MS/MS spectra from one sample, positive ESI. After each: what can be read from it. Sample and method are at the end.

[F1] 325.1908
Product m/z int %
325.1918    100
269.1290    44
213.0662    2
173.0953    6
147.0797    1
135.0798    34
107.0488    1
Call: Neutral losses: C4H8 to 269.1290. Fragments with one fitting formula: 135.0798 C9H11O+. Candidate ion formulas, none certain: C18H30O3P+ 0.28; C19H30ClO2+ 0.13. Observed at 12.9 min.

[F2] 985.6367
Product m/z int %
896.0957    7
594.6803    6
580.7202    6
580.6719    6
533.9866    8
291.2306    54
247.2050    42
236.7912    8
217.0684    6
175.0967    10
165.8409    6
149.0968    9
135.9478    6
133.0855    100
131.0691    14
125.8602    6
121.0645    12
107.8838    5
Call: Fragments with one fitting formula: 133.0855 C6H13O3+, 121.0645 C8H9O+. Possible markers: 133.0855 (polyethylene glycol unit). Observed at 13.6 min.

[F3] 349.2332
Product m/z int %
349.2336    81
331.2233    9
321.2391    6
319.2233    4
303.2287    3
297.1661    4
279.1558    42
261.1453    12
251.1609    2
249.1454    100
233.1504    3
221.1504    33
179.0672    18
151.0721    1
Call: Candidate ion formulas, none certain: C19H34NaO4+ 0.32. Observed at 12.3 min.

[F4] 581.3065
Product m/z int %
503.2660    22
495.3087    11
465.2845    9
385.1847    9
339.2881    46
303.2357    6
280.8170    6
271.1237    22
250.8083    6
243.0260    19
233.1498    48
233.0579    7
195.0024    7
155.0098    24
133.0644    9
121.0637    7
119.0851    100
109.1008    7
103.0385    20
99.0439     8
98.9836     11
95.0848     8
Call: Neutral losses: C3H2O3 to 495.3087. Fragments with one fitting formula: 119.0851 C9H11+, 109.1008 C8H13+, 103.0385 C4H7O3+, 99.0439 C5H7O2+, 95.0848 C7H11+. Observed at 12.7 min.

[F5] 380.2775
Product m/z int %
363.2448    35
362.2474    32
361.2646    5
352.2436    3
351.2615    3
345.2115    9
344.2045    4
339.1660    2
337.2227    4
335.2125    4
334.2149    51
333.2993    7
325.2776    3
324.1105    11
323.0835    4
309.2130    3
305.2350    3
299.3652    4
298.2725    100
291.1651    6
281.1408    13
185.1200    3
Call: Tentative composition C22H38NO4+. Observed at 13.2 min.

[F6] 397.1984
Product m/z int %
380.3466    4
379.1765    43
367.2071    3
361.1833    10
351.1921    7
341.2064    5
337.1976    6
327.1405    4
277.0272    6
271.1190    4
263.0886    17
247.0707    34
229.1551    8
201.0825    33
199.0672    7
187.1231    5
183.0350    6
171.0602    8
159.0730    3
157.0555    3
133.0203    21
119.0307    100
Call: Tentative composition C24H29O5+. This scan alone may not settle the call. Much of the strong signal is not assigned to this ion. Observed at 13.3 min.

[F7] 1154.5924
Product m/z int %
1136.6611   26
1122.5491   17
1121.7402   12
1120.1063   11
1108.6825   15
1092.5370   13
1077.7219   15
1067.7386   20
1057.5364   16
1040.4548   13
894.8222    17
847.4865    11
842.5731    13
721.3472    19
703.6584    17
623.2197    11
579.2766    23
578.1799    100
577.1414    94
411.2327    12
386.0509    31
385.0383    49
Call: Tentative composition C72H84NO12+. This ion alone may not settle the call. Much of the strong signal is not assigned to this ion. Observed at 13.0 min.

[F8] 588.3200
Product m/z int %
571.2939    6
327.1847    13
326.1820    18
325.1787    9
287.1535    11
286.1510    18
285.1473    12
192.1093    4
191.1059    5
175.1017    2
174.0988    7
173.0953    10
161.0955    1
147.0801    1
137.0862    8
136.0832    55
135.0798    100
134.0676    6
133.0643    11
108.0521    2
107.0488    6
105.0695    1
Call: Tentative composition C36H44NO6+. What was isolated is the M+2 isotope of that ion. Observed at 12.7 min.

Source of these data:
Organism: Homo sapiens
Mass spectrometer: LTQ Orbitrap Velos
Preparation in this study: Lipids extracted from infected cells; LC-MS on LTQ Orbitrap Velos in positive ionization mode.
Material: cells
Strain: 2B4
Method: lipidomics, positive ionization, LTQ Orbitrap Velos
Dose: MOI 5
Time: 60 h post-infection
Treatment: mock infection
Project: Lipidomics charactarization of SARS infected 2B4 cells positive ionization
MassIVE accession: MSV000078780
